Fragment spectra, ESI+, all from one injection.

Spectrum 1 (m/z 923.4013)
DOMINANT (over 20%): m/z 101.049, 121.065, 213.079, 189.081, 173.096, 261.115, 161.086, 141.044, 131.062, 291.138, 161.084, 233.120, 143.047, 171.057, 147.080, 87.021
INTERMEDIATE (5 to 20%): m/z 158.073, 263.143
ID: Small ions: 141.044 C9H5N2+, 121.065 C8H9O+. Elutes at 409 s.

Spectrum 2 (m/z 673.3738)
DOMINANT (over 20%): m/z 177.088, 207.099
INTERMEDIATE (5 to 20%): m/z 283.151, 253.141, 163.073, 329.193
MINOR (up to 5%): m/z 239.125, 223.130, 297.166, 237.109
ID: Ranked ion formulas (unconfirmed): C32H58NaO13+ (score 0.23, explains 100%). Elutes at 460 s.

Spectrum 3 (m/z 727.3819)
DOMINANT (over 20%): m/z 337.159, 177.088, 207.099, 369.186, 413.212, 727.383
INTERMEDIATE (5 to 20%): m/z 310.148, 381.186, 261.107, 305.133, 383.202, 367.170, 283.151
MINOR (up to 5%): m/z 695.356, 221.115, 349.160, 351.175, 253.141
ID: Best ion formula, uncertain: C27H52N12NaO10+. Confidence 0.52. Elutes at 476 s.
Assigned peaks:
- 727.383 = C27H52N12NaO10+ (precursor)
- 695.356 = C26H48N12NaO9+
Possible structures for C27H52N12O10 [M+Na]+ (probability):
- 0.46 COCN(COC)c1nc(N(COC)COC)nc(N(COC)CN(COC)c2nc(N(COC)COC)nc(N(COC)COC)n2)n1
- 0.54 not listed

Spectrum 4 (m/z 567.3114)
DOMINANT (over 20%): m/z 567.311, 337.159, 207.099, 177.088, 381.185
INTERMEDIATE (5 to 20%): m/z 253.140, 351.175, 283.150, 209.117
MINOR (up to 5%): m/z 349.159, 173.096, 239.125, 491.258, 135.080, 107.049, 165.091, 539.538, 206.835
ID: Ranked ion formulas (unconfirmed): C32H48NaO5S+ (score 0.08, explains 85%). Elutes at 468 s.

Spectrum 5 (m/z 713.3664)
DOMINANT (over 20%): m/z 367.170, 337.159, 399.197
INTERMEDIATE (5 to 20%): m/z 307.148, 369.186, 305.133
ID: Ranked ion formulas (unconfirmed): C43H53O9+ (score 0.27, explains 92%); C41H54NaO9+ (score 0.25, explains 97%). Elutes at 469 s.

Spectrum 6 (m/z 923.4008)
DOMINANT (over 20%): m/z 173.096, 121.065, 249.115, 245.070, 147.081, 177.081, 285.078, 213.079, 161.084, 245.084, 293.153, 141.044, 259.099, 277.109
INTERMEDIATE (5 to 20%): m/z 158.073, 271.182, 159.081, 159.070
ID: Small ions: 141.044 C9H5N2+, 121.065 C8H9O+. Elutes at 396 s.

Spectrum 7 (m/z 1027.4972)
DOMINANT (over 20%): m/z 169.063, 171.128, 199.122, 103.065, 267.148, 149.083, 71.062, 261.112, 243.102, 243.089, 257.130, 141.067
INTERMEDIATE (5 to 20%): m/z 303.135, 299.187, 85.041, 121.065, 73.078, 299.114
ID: Unknown. Elutes at 441 s.

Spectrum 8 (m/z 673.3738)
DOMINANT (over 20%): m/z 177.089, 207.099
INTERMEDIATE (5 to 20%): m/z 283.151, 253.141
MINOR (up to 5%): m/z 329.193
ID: Ranked ion formulas (unconfirmed): C32H58NaO13+ (score 0.23, explains 100%). Elutes at 449 s.

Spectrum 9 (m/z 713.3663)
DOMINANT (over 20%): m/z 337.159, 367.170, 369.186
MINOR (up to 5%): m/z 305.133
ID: Ranked ion formulas (unconfirmed): C41H54NaO9+ (score 0.30, explains 96%). Elutes at 462 s.

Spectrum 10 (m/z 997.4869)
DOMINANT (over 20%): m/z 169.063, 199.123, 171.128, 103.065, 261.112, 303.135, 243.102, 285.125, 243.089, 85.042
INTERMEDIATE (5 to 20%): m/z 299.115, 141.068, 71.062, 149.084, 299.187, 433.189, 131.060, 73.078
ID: Small ions: 131.060 C8H7N2+. Elutes at 398 s.

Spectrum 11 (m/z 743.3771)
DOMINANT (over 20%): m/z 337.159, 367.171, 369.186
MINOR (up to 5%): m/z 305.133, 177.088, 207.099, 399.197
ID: Ranked ion formulas (unconfirmed): C42H56NaO10+ (score 0.34, explains 100%). Elutes at 447 s.

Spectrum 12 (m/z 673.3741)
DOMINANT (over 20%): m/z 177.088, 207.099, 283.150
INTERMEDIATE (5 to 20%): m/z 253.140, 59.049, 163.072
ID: Small ions: 59.049 C3H7O+. Ranked ion formulas (unconfirmed): C32H58NaO13+ (score 0.21, explains 100%). Elutes at 494 s.

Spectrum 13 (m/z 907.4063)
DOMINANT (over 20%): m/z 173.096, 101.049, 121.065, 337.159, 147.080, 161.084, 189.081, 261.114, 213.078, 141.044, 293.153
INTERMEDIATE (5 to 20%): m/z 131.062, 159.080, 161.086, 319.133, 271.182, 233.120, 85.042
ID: Small ions: 141.044 C9H5N2+. Elutes at 413 s.

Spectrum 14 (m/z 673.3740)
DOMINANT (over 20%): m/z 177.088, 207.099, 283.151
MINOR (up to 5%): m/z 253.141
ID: Ranked ion formulas (unconfirmed): C32H58NaO13+ (score 0.20, explains 100%). Elutes at 476 s.

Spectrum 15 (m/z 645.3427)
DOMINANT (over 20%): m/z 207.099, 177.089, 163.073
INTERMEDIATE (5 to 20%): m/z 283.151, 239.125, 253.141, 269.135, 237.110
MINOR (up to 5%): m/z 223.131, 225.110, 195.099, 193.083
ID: Ranked ion formulas (unconfirmed): C30H54NaO13+ (score 0.23, explains 100%). Elutes at 427 s.

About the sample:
Organism: Methylobacter tundripaludum
Acquired on: Q-Exactive
Preparation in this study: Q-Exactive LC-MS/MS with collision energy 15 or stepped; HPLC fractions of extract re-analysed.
Run details: genotype: wild type; treatment: 15N-labelled nitrogen source
Data set: Methylobacter Natural Product Discovery
